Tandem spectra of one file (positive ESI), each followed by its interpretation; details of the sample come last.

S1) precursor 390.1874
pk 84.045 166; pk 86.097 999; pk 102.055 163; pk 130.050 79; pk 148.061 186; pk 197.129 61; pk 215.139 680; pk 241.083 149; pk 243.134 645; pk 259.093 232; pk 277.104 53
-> Tentatively Leu-Glu-Glu, CC(C)CC(N)C(=O)NC(CCC(=O)O)C(=O)NC(CCC(=O)O)C(=O)O or a related isomer (C16H27N3O8, [M+H]+). Likely class: Polypeptides. Observed at 1.3 min.
Candidates for C16H27N3O8 [M+H]+, with the chance of each: 0.40 Leu-Glu-Glu, CC(C)CC(N)C(=O)NC(CCC(=O)O)C(=O)NC(CCC(=O)O)C(=O)O; 0.06 Ile-Glu-Glu, CCC(C)C(N)C(=O)NC(CCC(=O)O)C(=O)NC(CCC(=O)O)C(=O)O; 0.54 not listed
Annotated peaks: 84.045 = C4H6NO+; 86.097 = C5H12N+; 102.055 = C4H8NO2+; 130.050 = C5H8NO3+; 148.061 = C5H10NO4+; 197.129 = C10H17N2O2+; 215.139 = C10H19N2O3+; 241.083 = C10H13N2O5+; 243.134 = C11H19N2O4+; 259.093 = C10H15N2O6+; 277.104 = C10H17N2O7+

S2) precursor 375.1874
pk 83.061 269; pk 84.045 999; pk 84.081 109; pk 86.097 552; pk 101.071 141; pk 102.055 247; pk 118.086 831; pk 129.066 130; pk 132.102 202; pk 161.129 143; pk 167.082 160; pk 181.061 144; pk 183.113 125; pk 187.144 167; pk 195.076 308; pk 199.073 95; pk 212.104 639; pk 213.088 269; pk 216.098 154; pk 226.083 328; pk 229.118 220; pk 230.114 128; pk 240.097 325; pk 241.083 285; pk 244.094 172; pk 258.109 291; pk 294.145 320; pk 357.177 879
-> Tentatively Gln-Glu-Val, CC(C)C(NC(=O)C(CCC(=O)O)NC(=O)C(N)CCC(N)=O)C(=O)O or a related isomer (C15H26N4O7, [M+H]+). Observed at 1.5 min.
Candidates for C15H26N4O7 [M+H]+, with the chance of each: 0.24 Gln-Glu-Val, CC(C)C(NC(=O)C(CCC(=O)O)NC(=O)C(N)CCC(N)=O)C(=O)O; 0.09 Glu-Gln-Val, CC(C)C(NC(=O)C(CCC(N)=O)NC(=O)C(N)CCC(=O)O)C(=O)O; 0.67 not listed
Annotated peaks: 83.061 = C4H7N2+; 84.045 = C4H6NO+; 84.081 = C5H10N+; 86.097 = C5H12N+; 101.071 = C4H9N2O+; 102.055 = C4H8NO2+; 118.086 = C5H12NO2+; 129.066 = C5H9N2O2+; 132.102 = C6H14NO2+; 161.129 = C7H17N2O2+; 167.082 = C8H11N2O2+; 181.061 = C8H9N2O3+; 183.113 = C9H15N2O2+; 187.144 = C9H19N2O2+; 195.076 = C9H11N2O3+; 212.104 = C9H14N3O3+; 213.088 = C9H13N2O4+; 216.098 = C8H14N3O4+; 226.083 = C9H12N3O4+; 229.118 = C10H17N2O4+; 230.114 = C9H16N3O4+; 240.097 = C10H14N3O4+; 241.083 = C10H13N2O5+; 244.094 = C9H14N3O5+; 258.109 = C10H16N3O5+; 294.145 = C14H20N3O4+ (CH7NO3 lost); 357.177 = C15H25N4O6+ (H2O lost)

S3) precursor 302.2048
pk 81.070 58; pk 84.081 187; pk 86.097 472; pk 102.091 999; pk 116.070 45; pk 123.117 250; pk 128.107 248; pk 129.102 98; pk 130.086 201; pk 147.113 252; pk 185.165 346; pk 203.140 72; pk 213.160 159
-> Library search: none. Formula: undetermined. Small ions: 147.113 C6H15N2O2+, 102.091 C5H12NO+, 86.097 C5H12N+, 84.081 C5H10N+, 81.070 C6H9+. Commonly read as 86.097 (leucine or isoleucine immonium), 84.081 (lysine or pipecolate immonium), though other structures fit. Observed at 1.5 min.

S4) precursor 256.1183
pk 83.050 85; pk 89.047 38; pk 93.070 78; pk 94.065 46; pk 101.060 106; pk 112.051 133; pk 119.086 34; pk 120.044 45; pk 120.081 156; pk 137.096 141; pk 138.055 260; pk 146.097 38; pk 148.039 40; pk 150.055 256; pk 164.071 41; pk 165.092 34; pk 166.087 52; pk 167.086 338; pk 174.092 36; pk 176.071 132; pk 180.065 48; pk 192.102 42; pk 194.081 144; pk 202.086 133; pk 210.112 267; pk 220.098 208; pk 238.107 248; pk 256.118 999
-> Likely formula C12H17NO5 ([M+H]+, ion C12H18NO5+). Observed at 1.6 min.
Annotated peaks: 83.050 = C5H7O+; 93.070 = C7H9+; 94.065 = C6H8N+; 101.060 = C5H9O2+; 119.086 = C9H11+; 120.044 = C7H6NO+; 120.081 = C8H10N+; 137.096 = C9H13O+; 138.055 = C7H8NO2+; 146.097 = C10H12N+; 150.055 = C8H8NO2+; 164.071 = C9H10NO2+ (C3H8O3 lost); 165.092 = C10H13O2+ (C2H5NO3 lost); 166.087 = C9H12NO2+ (C3H6O3 lost); 174.092 = C11H12NO+ (CH6O4 lost); 176.071 = C10H10NO2+ (C2H8O3 lost); 180.065 = C9H10NO3+ (C3H8O2 lost); 192.102 = C11H14NO2+ (CH2O2 + H2O lost); 194.081 = C10H12NO3+ (C2H6O2 lost); 202.086 = C12H12NO2+ (3 H2O lost); 210.112 = C11H16NO3+ (CH2O2 lost); 220.098 = C12H14NO3+ (2 H2O lost); 238.107 = C12H16NO4+ (H2O lost); 256.118 = precursor

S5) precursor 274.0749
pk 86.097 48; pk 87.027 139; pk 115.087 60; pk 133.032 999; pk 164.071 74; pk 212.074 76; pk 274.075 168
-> Best ion formula, uncertain: C11H16NO5S+. Observed at 1.7 min.
Annotated peaks: 86.097 = C5H12N+; 87.027 = C4H7S+; 133.032 = C5H9O2S+; 164.071 = C9H10NO2+; 212.074 = C10H14NO2S+ (CH2O3 lost); 274.075 = precursor

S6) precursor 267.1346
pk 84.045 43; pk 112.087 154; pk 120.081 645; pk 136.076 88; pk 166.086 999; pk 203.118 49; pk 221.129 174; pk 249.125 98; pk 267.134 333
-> Likely H-Thr-Phe-OH, CC(O)C(N)C(=O)NC(Cc1ccccc1)C(=O)O or a close isomer (C13H18N2O4, [M+H]+). Likely class: Carboxylic acids and derivatives. Observed at 1.8 min.
Candidates for C13H18N2O4 [M+H]+, with the chance of each: 0.85 H-Thr-Phe-OH, CC(O)C(N)C(=O)NC(Cc1ccccc1)C(=O)O; 0.15 not listed
Annotated peaks: 84.045 = C4H6NO+; 120.081 = C8H10N+; 136.076 = C8H10NO+; 166.086 = C9H12NO2+; 203.118 = C12H15N2O+ (CH2O2 + H2O lost); 221.129 = C12H17N2O2+ (CH2O2 lost); 249.125 = C13H17N2O3+ (H2O lost); 267.134 = precursor

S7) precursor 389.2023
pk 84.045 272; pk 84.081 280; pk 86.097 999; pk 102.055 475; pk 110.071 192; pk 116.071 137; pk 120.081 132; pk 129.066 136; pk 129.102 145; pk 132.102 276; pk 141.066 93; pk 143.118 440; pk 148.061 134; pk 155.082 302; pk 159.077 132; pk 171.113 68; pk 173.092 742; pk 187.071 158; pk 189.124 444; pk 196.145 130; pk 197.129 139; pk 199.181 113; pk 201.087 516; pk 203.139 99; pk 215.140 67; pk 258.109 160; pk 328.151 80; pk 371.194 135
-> Likely formula C16H28N4O7 ([M+H]+, ion C16H29N4O7+). This scan alone may not settle the call. Observed at 2.0 min.
Annotated peaks: 84.045 = C4H6NO+; 84.081 = C5H10N+; 86.097 = C5H12N+; 102.055 = C4H8NO2+; 110.071 = C5H8N3+; 116.071 = C5H10NO2+; 120.081 = C8H10N+; 129.066 = C5H9N2O2+; 129.102 = C6H13N2O+; 132.102 = C6H14NO2+; 141.066 = C6H9N2O2+; 143.118 = C7H15N2O+; 148.061 = C5H10NO4+; 155.082 = C7H11N2O2+; 159.077 = C6H11N2O3+; 171.113 = C8H15N2O2+; 173.092 = C7H13N2O3+; 187.071 = C7H11N2O4+; 189.124 = C8H17N2O3+; 196.145 = C10H18N3O+; 197.129 = C10H17N2O2+; 199.181 = C11H23N2O+; 201.087 = C8H13N2O4+; 203.139 = C9H19N2O3+; 215.140 = C10H19N2O3+; 258.109 = C10H16N3O5+; 328.151 = C14H22N3O6+ (C2H7NO lost); 371.194 = C16H27N4O6+ (H2O lost)

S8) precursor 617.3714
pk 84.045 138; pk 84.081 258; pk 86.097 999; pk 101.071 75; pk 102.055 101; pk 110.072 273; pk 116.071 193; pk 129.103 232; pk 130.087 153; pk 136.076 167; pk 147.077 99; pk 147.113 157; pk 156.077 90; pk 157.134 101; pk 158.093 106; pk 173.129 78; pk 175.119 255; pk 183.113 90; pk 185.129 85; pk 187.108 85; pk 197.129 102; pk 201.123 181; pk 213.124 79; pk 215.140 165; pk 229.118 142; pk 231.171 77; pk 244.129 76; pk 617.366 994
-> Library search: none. Formula: undetermined. Small ions: 157.134 C8H17N2O+, 156.077 C6H10N3O2+, 147.113 C6H15N2O2+, 147.077 C5H11N2O3+, 136.076 C8H10NO+, 130.087 C6H12NO2+, 129.103 C6H13N2O+, 116.071 C5H10NO2+, 102.055 C4H8NO2+, 101.071 C4H9N2O+, 86.097 C5H12N+, 84.081 C5H10N+, 84.045 C4H6NO+. Commonly read as 136.076 (tyrosine immonium), 86.097 (leucine or isoleucine immonium), 84.081 (lysine or pipecolate immonium), though other structures fit. Observed at 2.0 min.

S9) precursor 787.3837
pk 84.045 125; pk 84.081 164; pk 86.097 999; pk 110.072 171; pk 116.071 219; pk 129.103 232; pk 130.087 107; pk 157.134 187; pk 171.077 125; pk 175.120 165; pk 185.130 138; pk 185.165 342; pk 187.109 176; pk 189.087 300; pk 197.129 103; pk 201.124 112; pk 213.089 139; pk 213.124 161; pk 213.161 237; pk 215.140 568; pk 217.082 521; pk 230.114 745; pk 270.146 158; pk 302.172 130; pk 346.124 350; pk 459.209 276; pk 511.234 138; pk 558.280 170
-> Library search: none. Formula: undetermined. Small ions: 157.134 C8H17N2O+, 130.087 C6H12NO2+, 129.103 C6H13N2O+, 116.071 C5H10NO2+, 86.097 C5H12N+, 84.081 C5H10N+, 84.045 C4H6NO+. Commonly read as 86.097 (leucine or isoleucine immonium), 84.081 (lysine or pipecolate immonium), though other structures fit. Observed at 2.1 min.

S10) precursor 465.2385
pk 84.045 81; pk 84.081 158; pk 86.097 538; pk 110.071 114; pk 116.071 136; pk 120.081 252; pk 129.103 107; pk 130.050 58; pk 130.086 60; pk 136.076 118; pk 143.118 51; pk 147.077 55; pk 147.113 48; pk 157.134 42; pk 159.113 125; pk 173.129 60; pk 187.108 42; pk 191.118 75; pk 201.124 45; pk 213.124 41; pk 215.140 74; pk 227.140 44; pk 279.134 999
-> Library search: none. Candidate ion formulas, none certain: C27H33N2O5+ 0.64. If right, neutral C27H32N2O5, [M+H]+. Assuming C27H33N2O5+: fragment formulas: 279.134 C14H19N2O4+, 227.140 C11H19N2O3+, 215.140 C10H19N2O3+, 213.124 C10H17N2O3+, 201.124 C9H17N2O3+, 191.118 C11H15N2O+, 187.108 C8H15N2O3+, 173.129 C8H17N2O2+, 159.113 C7H15N2O2+, 157.134 C8H17N2O+, 147.113 C6H15N2O2+, 147.077 C5H11N2O3+, 143.118 C7H15N2O+, 136.076 C8H10NO+, 130.086 C6H12NO2+, 130.050 C5H8NO3+, 129.103 C6H13N2O+, 120.081 C8H10N+, 116.071 C5H10NO2+, 86.097 C5H12N+, 84.081 C5H10N+, 84.045 C4H6NO+. Observed at 2.1 min.

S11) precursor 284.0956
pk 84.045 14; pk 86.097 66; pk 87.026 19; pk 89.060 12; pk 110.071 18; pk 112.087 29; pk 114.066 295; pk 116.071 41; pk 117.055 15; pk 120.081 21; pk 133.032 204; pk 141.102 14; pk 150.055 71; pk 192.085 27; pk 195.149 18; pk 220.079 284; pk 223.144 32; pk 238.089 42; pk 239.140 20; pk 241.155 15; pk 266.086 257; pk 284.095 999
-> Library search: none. Formula: undetermined. Losses from the precursor: H2O to 266.086, CH2O2 to 238.089, CH2O2 + H2O to 220.079. Small ions: 120.081 C8H10N+, 116.071 C5H10NO2+, 114.066 C4H8N3O+, 86.097 C5H12N+. Commonly read as 86.097 (leucine or isoleucine immonium), though other structures fit. Observed at 2.1 min.

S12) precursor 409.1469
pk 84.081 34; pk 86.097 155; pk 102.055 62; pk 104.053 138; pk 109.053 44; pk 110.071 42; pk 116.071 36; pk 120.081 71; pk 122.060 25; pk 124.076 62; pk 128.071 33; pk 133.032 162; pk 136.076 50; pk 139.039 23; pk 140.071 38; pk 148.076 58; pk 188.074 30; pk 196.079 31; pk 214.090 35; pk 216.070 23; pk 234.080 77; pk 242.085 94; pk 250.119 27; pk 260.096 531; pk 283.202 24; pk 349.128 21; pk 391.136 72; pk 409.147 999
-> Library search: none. Candidate ion formulas, none certain: C19H26ClN4O2S+ 0.19. Losses from the precursor: H2O to 391.136. Small ions: 140.071 C7H10NO2+, 136.076 C8H10NO+, 124.076 C7H10NO+, 120.081 C8H10N+, 116.071 C5H10NO2+, 110.071 C5H8N3+, 102.055 C4H8NO2+, 86.097 C5H12N+, 84.081 C5H10N+. Commonly read as 86.097 (leucine or isoleucine immonium), though other structures fit. Observed at 2.1 min.

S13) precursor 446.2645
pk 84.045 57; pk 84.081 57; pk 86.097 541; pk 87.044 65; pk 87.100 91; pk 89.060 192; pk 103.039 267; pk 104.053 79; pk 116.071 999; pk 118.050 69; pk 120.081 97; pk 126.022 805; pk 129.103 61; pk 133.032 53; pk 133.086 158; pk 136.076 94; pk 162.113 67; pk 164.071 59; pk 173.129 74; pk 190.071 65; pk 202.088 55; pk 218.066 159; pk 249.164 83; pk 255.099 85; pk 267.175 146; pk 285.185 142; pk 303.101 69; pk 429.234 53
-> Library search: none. Formula: undetermined. Small ions: 173.129 C8H17N2O2+, 162.113 C7H16NO3+, 136.076 C8H10NO+, 133.086 C6H13O3+, 129.103 C6H13N2O+, 120.081 C8H10N+, 118.050 C4H8NO3+, 116.071 C5H10NO2+, 103.039 C4H7O3+, 89.060 C4H9O2+, 87.044 C4H7O2+, 86.097 C5H12N+, 84.081 C5H10N+, 84.045 C4H6NO+. Commonly read as 133.086 (polyethylene glycol unit), 89.060 (polyethylene glycol unit), 86.097 (leucine or isoleucine immonium), though other structures fit. Observed at 2.2 min.

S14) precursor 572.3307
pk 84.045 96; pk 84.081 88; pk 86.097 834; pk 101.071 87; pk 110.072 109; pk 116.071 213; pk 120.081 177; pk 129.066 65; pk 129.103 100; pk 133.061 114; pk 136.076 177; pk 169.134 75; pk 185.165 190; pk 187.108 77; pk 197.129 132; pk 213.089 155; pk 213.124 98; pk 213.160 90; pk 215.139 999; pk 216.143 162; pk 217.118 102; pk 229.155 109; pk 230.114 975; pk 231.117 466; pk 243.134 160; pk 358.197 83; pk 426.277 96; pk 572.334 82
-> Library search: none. Candidate ion formulas, none certain: C26H46N5O9+ 0.24. Small ions: 169.134 C9H17N2O+, 136.076 C8H10NO+, 129.103 C6H13N2O+, 129.066 C5H9N2O2+, 120.081 C8H10N+, 116.071 C5H10NO2+, 101.071 C4H9N2O+, 86.097 C5H12N+, 84.081 C5H10N+, 84.045 C4H6NO+. Commonly read as 136.076 (tyrosine immonium), 120.081 (phenylalanine immonium), 86.097 (leucine or isoleucine immonium), though other structures fit. Observed at 2.2 min.

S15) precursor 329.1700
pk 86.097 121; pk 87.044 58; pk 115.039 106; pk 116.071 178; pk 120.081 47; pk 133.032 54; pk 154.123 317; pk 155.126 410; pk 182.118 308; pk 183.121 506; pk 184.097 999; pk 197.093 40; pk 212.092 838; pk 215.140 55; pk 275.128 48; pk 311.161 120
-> Likely formula C15H24N2O6 ([M+H]+, ion C15H25N2O6+). This scan alone may not settle the call. Observed at 2.2 min.
Candidates for C15H24N2O6 [M+H]+, with the chance of each: 0.15 CC(C)C(NC(=O)C1CCCN1C(=O)CCCC(=O)O)C(=O)O (in silico); 0.85 not listed
Annotated peaks: 86.097 = C5H12N+; 87.044 = C4H7O2+; 115.039 = C5H7O3+; 116.071 = C5H10NO2+; 120.081 = C8H10N+; 154.123 = C9H16NO+; 182.118 = C10H16NO2+; 184.097 = C9H14NO3+; 197.093 = C9H13N2O3+; 212.092 = C10H14NO4+; 215.140 = C10H19N2O3+; 311.161 = C15H23N2O5+ (H2O lost)

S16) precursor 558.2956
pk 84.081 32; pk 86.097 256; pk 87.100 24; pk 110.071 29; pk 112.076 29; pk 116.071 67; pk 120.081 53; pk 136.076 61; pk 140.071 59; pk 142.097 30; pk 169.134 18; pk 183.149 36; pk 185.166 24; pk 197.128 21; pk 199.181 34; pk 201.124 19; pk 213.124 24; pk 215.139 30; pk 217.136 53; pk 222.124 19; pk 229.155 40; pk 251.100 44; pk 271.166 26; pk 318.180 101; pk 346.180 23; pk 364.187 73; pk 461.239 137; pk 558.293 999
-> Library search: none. Formula: undetermined. Small ions: 169.134 C9H17N2O+, 142.097 C6H12N3O+, 140.071 C7H10NO2+, 136.076 C8H10NO+, 120.081 C8H10N+, 116.071 C5H10NO2+, 110.071 C5H8N3+, 86.097 C5H12N+, 84.081 C5H10N+. Commonly read as 136.076 (tyrosine immonium), 120.081 (phenylalanine immonium), 86.097 (leucine or isoleucine immonium), though other structures fit. Observed at 2.3 min.

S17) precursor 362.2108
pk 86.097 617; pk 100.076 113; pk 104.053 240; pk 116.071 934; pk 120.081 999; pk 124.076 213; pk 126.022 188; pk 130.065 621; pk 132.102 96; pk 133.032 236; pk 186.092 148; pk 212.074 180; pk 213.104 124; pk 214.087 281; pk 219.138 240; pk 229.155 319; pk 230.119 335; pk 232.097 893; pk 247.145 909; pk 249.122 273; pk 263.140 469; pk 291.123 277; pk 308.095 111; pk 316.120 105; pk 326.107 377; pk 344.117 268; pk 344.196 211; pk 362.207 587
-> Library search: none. Candidate ion formulas, none certain: C16H32N3O4S+ 0.38. Small ions: 132.102 C6H14NO2+, 130.065 C9H8N+, 120.081 C8H10N+, 116.071 C5H10NO2+, 100.076 C5H10NO+, 86.097 C5H12N+. Commonly read as 130.065 (indole methylene), 120.081 (phenylalanine immonium), 86.097 (leucine or isoleucine immonium), though other structures fit. Observed at 2.3 min.

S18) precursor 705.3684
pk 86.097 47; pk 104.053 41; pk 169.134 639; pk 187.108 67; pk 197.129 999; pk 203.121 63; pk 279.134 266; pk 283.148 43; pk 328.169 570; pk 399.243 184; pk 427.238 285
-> Likely formula C34H52N6O8S ([M+H]+, ion C34H53N6O8S+). Likely class: Polypeptides. Observed at 2.3 min.
Candidates for C34H52N6O8S [M+H]+, with the chance of each: 0.11 CSCCC(NC(=O)C(NC(=O)C1CCCN1)C(C)C)C(=O)NC(C(=O)N1CCCC1C(=O)NC(Cc1ccc(O)cc1)C(=O)O)C(C)C (in silico); 0.89 not listed
Annotated peaks: 86.097 = C5H12N+; 104.053 = C4H10NS+; 169.134 = C9H17N2O+; 187.108 = C8H15N2O3+; 197.129 = C10H17N2O2+; 203.121 = C9H19N2OS+

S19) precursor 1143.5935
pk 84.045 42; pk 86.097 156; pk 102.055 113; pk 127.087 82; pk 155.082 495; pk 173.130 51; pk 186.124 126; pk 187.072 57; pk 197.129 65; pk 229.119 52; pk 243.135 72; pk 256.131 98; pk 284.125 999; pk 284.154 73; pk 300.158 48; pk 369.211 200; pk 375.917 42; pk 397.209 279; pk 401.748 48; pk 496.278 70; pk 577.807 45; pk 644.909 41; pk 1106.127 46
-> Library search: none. Formula: undetermined. Small ions: 155.082 C7H11N2O2+, 127.087 C6H11N2O+, 102.055 C4H8NO2+, 86.097 C5H12N+. Commonly read as 86.097 (leucine or isoleucine immonium), though other structures fit. Observed at 2.3 min.

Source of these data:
Sample origin: Mus musculus
MS platform: Q Exactive
Material: feces
Title: IHCair BSH mouse fecal QE
MassIVE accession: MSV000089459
